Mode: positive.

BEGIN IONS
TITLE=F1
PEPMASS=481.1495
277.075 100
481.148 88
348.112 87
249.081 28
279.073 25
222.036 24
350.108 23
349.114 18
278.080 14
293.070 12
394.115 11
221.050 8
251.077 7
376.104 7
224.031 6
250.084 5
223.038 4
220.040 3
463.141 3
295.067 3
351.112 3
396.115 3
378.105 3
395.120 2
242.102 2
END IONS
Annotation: Tentatively JBIR-34, Cc1c(Cl)cc2c(c(C3=NC(C)(C(=O)NC(C)C(=O)NC(CO)C(=O)O)CO3)cn2C)c1O or a related isomer (C21H25ClN4O7, [M+H]+). Estimated probability 0.53. Elutes at 246 s.
Candidates for C21H25ClN4O7 [M+H]+, with the chance of each: 0.53 JBIR-34, Cc1c(Cl)cc2c(c(C3=NC(C)(C(=O)NC(C)C(=O)NC(CO)C(=O)O)CO3)cn2C)c1O | 0.03 Cc1c(Cl)cc2c(c(C3=NC(C(=O)NC(C)C(=O)NC(CO)C(=O)O)C(C)O3)cn2C)c1O | 0.44 other
Fragment ions: 221.050 C11H10ClN2O+ | 251.077 C10H11N4O4+ | 394.115 C18H21ClN3O5+ (C3H5NO2 lost) | 481.148 precursor

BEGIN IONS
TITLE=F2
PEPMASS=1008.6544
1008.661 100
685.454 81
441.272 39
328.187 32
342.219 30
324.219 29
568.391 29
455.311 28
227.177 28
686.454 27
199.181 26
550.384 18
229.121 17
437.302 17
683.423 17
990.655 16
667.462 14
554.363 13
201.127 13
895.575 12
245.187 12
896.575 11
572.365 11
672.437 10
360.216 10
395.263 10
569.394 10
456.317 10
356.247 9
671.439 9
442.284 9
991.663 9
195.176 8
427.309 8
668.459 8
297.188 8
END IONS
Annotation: Likely formula C51H89N7O13 ([M+H]+, ion C51H90N7O13+). Likely class: Peptidomimetics. Estimated probability 0.82. Elutes at 412 s.
Candidates for C51H89N7O13 [M+H]+, with the chance of each: 0.30 Surfactin A, CC(C)CCCCCCCC1CC(=O)NC(CCC(=O)O)C(=O)NC(CC(C)C)C(=O)NC(CC(C)C)C(=O)NC(C(C)C)C(=O)NC(CC(=O)O)C(=O)NC(CC(C)C)C(=O)NC(CC(C)C)C(=O)O1 | 0.07 CCC(C)CCCCCCC1CC(=O)NC(CCC(=O)O)C(=O)NC(CC(C)C)C(=O)NC(CC(C)C)C(=O)NC(C(C)C)C(=O)NC(CC(=O)O)C(=O)NC(CC(C)C)C(=O)NC(CC(C)C)C(=O)O1 | 0.63 other
Fragment ions: 195.176 C13H23O+ | 199.181 C11H23N2O+ | 227.177 C12H23N2O2+ | 245.187 C12H25N2O3+ | 990.655 C51H88N7O12+ (H2O lost) | 1008.661 precursor

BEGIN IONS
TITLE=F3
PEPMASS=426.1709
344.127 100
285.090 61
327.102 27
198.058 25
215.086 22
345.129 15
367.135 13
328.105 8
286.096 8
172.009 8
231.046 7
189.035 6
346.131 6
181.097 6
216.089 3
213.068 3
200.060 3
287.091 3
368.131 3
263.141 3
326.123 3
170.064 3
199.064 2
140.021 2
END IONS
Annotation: Ranked ion formulas (unconfirmed): C19H28N3O6S+ 0.12. Elutes at 134 s.

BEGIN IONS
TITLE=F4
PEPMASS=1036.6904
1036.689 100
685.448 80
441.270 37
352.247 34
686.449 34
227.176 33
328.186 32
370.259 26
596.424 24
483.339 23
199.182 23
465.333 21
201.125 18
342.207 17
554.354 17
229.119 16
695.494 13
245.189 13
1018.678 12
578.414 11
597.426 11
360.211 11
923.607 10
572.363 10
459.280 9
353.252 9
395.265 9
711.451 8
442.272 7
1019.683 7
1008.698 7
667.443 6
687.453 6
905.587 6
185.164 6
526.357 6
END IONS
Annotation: Likely formula C53H93N7O13 ([M+H]+, ion C53H94N7O13+). Estimated probability 0.98. Elutes at 443 s.
Candidates for C53H93N7O13 [M+H]+, with the chance of each: 0.11 Surfactin C, CC(C)CCCCCCCCCC1CC(O)=NC(CCC(=O)O)C(O)=NC(CC(C)C)C(O)=NC(CC(C)C)C(O)=NC(C(C)C)C(O)=NC(CC(=O)O)C(O)=NC(CC(C)C)C(O)=NC(CC(C)C)C(=O)O1 | 0.11 CCCCCCCCCCCCC1CC(=O)NC(CCC(=O)O)C(=O)NC(CC(C)C)C(=O)NC(CC(C)C)C(=O)NC(C(C)C)C(=O)NC(CC(=O)O)C(=O)NC(CC(C)C)C(=O)NC(CC(C)C)C(=O)O1 | 0.06 CCC(C)CCCCCCCCC1CC(O)=NC(CCC(=O)O)C(O)=NC(CC(C)C)C(O)=NC(CC(C)C)C(O)=NC(C(C)C)C(O)=NC(CC(=O)O)C(O)=NC(CC(C)C)C(O)=NC(CC(C)C)C(=O)O1 | 0.04 CC(C)CCCCCCCCCCC1OC(=O)C(CC(C)C)NC(=O)C(CC(C)C)NC(=O)C(CC(=O)O)NC(=O)C(C(C)C)NC(=O)C(CC(C)C)NC(=O)C(CC(C)C)NC(=O)C(CCC(=O)O)NC1=O | 0.68 other
Fragment ions: 199.182 C11H23N2O+ | 201.125 C9H17N2O3+ | 227.176 C12H23N2O2+ | 1008.698 C52H94N7O12+ (CO lost) | 1018.678 C53H92N7O12+ (H2O lost) | 1036.689 precursor

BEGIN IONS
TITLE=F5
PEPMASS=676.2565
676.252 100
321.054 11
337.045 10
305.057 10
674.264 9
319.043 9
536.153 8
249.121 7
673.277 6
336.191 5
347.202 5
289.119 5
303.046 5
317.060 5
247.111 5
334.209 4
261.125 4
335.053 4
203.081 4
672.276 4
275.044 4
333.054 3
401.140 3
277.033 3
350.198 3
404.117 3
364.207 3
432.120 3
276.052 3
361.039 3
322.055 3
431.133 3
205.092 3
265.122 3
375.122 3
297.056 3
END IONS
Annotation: Ranked ion formulas (unconfirmed): C38H39NNaO9+ 0.15. Elutes at 108 s.

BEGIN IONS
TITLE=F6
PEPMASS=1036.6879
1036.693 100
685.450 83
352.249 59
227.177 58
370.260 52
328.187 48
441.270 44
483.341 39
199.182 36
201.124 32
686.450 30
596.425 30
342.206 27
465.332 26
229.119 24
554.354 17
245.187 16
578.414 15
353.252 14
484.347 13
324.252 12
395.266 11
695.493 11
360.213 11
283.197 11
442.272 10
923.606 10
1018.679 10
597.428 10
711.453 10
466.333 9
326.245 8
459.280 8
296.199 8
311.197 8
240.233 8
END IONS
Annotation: Likely formula C53H93N7O13 ([M+H]+, ion C53H94N7O13+). Estimated probability 0.98. Elutes at 433 s.
Candidates for C53H93N7O13 [M+H]+, with the chance of each: 0.11 Surfactin C, CC(C)CCCCCCCCCC1CC(O)=NC(CCC(=O)O)C(O)=NC(CC(C)C)C(O)=NC(CC(C)C)C(O)=NC(C(C)C)C(O)=NC(CC(=O)O)C(O)=NC(CC(C)C)C(O)=NC(CC(C)C)C(=O)O1 | 0.11 CCCCCCCCCCCCC1CC(=O)NC(CCC(=O)O)C(=O)NC(CC(C)C)C(=O)NC(CC(C)C)C(=O)NC(C(C)C)C(=O)NC(CC(=O)O)C(=O)NC(CC(C)C)C(=O)NC(CC(C)C)C(=O)O1 | 0.06 CCC(C)CCCCCCCCC1CC(O)=NC(CCC(=O)O)C(O)=NC(CC(C)C)C(O)=NC(CC(C)C)C(O)=NC(C(C)C)C(O)=NC(CC(=O)O)C(O)=NC(CC(C)C)C(O)=NC(CC(C)C)C(=O)O1 | 0.04 CC(C)CCCCCCCCCCC1OC(=O)C(CC(C)C)NC(=O)C(CC(C)C)NC(=O)C(CC(=O)O)NC(=O)C(C(C)C)NC(=O)C(CC(C)C)NC(=O)C(CC(C)C)NC(=O)C(CCC(=O)O)NC1=O | 0.68 other
Fragment ions: 199.182 C11H23N2O+ | 201.124 C9H17N2O3+ | 227.177 C12H23N2O2+ | 240.233 C15H30NO+ | 245.187 C12H25N2O3+ | 283.197 C10H27N4O5+ | 1018.679 C53H92N7O12+ (H2O lost) | 1036.693 precursor

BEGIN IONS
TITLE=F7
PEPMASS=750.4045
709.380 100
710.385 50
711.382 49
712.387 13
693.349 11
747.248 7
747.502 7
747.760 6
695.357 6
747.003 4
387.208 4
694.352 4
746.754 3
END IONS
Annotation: Ranked ion formulas (unconfirmed): C46H56NO8+ 0.11. Elutes at 617 s.

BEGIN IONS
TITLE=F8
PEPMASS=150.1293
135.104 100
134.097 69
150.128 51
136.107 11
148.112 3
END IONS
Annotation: Best ion formula, uncertain: C10H16N+. Estimated probability 0.90. Elutes at 637 s.
Fragment ions: 134.097 C9H12N+ (CH4 lost) | 150.128 precursor

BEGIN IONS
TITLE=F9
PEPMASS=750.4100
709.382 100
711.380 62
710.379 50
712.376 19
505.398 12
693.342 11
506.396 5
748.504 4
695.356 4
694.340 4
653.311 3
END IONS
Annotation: Ranked ion formulas (unconfirmed): C39H60NO13+ 0.10. Elutes at 510 s.

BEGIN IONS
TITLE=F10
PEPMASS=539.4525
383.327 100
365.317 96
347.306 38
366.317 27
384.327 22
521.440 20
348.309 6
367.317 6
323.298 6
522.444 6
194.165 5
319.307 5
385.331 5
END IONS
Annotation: Ranked ion formulas (unconfirmed): C30H59N4O4+ 0.35. Losses from the precursor: H2O to 521.440. Elutes at 352 s.

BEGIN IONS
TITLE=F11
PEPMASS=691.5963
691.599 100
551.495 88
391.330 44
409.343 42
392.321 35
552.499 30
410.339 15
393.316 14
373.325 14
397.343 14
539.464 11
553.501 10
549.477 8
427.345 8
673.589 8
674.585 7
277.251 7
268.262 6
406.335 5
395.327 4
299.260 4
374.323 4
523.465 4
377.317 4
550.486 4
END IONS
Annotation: Ranked ion formulas (unconfirmed): C42H79N2O5+ 0.10. Elutes at 445 s.

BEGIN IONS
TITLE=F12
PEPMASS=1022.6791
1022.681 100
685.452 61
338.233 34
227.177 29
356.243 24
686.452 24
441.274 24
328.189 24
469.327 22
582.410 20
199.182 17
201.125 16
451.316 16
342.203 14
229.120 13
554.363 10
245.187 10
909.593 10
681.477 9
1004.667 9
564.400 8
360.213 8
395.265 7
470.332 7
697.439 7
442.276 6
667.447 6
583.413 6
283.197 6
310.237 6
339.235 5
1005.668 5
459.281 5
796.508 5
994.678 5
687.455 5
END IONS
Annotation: Tentatively CC(C)CCCCCCCCCC1CC(=O)NC(CC(=O)O)C(=O)NC(CC(C)C)C(=O)NC(CC(C)C)C(=O)NC(C(C)C)C(=O)NC(C(C)C)C(=O)NC(CCC(=O)O)C(=O)NC(CC(C)C)C(=O)O1 or a related isomer (C52H91N7O13, [M+H]+). Likely class: Peptidomimetics. Estimated probability 0.52. Elutes at 421 s.
Fragment ions: 199.182 C11H23N2O+ | 201.125 C9H17N2O3+ | 227.177 C12H23N2O2+ | 245.187 C12H25N2O3+ | 283.197 C10H27N4O5+ | 1004.667 C52H90N7O12+ (H2O lost) | 1022.681 precursor

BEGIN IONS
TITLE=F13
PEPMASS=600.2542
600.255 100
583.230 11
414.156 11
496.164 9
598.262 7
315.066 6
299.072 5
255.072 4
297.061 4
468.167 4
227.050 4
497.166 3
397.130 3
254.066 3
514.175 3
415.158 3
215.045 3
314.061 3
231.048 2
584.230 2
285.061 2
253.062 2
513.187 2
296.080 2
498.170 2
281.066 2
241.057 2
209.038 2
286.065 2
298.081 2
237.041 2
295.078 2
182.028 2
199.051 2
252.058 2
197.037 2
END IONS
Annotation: Ranked ion formulas (unconfirmed): C30H38N3O10+ 0.26. Losses from the precursor: NH3 to 583.230. Elutes at 77 s.

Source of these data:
Listed for the study as a whole: Streptomyces cattleya RLe1, Streptomyces mobaraensis RLe3, Streptomyces albospinus RLe7, Streptomyces sp. RLe9
Instrument: micrOTOF-Q II
Preparation in this study: Cultures extracted with MeOH/ACN; LC-MS/MS on micrOTOF-Q II.
Run details: treatment: co-culture with Bacillus subtilis 3610; material: culture extract; extract: MeOH/ACN
Data set: Endophytic actinobacteria L ericoides interacting with Pathogens Bs3610 and PAO1
